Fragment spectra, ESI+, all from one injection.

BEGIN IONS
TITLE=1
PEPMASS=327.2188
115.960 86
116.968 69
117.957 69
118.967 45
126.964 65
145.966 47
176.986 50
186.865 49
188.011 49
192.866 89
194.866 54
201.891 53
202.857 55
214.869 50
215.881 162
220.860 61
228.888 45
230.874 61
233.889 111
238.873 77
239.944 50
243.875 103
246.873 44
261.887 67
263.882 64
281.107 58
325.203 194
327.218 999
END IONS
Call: Not annotated. It comes off at 785 s.

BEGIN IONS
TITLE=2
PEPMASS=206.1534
79.057 91
84.962 115
92.960 88
97.100 95 C7H13+
103.055 174 C8H7+
105.034 73 C7H5O+
105.069 999 C8H9+
106.079 88
106.859 63
119.099 120
121.957 62
132.059 59
143.999 67
151.041 69
152.903 52
158.086 62
165.065 90
177.953 46
179.111 83
179.912 78
180.906 57
189.092 74
END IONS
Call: Tentative composition C13H20NO+. Confidence 0.81. It comes off at 338 s.

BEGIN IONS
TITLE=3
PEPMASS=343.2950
96.090 127
105.033 138 C7H5O+
116.070 81 C5H10NO2+
121.068 75
148.935 70
159.032 74
162.916 76
171.084 70
178.144 68 C8H20NO3+
183.171 105
199.026 84
205.990 75
206.093 109
207.107 93
216.874 80
239.059 72
240.231 999 C15H30NO+
241.235 83
242.239 95
248.083 77
249.086 71
250.141 72
253.073 81
254.917 84
260.972 80
263.097 85
294.182 77
315.901 77
END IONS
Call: Tentative composition C19H39N2O3+. Confidence 0.87. It comes off at 314 s.

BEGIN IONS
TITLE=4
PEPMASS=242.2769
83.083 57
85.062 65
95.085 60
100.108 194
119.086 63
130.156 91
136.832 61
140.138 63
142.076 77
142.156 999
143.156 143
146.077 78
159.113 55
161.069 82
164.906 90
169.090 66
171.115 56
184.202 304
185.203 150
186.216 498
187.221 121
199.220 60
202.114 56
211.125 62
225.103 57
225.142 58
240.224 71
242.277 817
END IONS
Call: Neutral losses: C4H8 to 186.216. It comes off at 840 s.

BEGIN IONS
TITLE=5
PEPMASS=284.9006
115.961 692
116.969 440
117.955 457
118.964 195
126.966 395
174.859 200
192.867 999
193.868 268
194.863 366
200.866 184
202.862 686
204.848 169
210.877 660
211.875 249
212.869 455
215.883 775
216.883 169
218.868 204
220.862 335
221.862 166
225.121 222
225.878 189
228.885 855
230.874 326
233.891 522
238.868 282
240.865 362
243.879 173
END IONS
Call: Likely inorganic or metal-containing ion. Confidence 0.80. It comes off at 781 s.

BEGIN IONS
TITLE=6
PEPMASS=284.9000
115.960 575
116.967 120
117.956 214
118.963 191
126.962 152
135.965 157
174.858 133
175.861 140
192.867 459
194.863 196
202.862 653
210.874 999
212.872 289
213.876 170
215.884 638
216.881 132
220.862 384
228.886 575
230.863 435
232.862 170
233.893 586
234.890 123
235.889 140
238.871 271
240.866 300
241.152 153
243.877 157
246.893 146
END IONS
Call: Likely inorganic or metal-containing ion. Confidence 0.80. It comes off at 814 s.

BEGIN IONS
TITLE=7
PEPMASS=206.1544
69.922 72
77.039 106 C6H5+
79.054 204 C6H7+
84.932 97
96.009 86
97.996 145
103.054 304 C8H7+
104.062 104
105.070 999 C8H9+
106.072 108
108.943 117
114.970 81
122.096 83 C8H12N+ (C5H8O lost)
132.088 65
137.048 94
143.063 86
149.027 78
149.059 78
156.023 111
157.065 103
159.926 95
174.105 125
178.149 109
181.047 97
186.982 86
190.063 81
192.960 73
204.079 70
END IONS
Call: Tentative composition C13H20NO+. Confidence 0.84. It comes off at 211 s.

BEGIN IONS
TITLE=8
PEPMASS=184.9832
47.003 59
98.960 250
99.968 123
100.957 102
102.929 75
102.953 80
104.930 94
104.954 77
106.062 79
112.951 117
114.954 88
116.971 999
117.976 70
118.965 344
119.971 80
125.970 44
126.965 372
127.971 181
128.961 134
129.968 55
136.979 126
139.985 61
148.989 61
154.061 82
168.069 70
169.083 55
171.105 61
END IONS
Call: Likely inorganic or metal-containing ion. Confidence 0.80. It comes off at 675 s.

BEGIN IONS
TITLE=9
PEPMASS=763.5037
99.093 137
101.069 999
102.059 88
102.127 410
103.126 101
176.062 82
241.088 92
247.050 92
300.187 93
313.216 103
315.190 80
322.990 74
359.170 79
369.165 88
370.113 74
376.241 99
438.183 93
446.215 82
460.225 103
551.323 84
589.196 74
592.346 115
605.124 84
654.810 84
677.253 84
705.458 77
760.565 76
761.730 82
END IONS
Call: Low-mass fragments fit 102.127 C6H16N+, 101.069 C4H9N2O+, 99.093 C5H11N2+. It comes off at 700 s.

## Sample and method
Source given for the study: environmental samples
Instrument: maXis
Preparation in this study: C18 reversed-phase UHPLC on a Bruker maXis Impact, positive polarity LC-MS/MS.
Setting: cave
Material: bacterial isolate
Study: Cave Bacteria Metabolic Profiling
Repository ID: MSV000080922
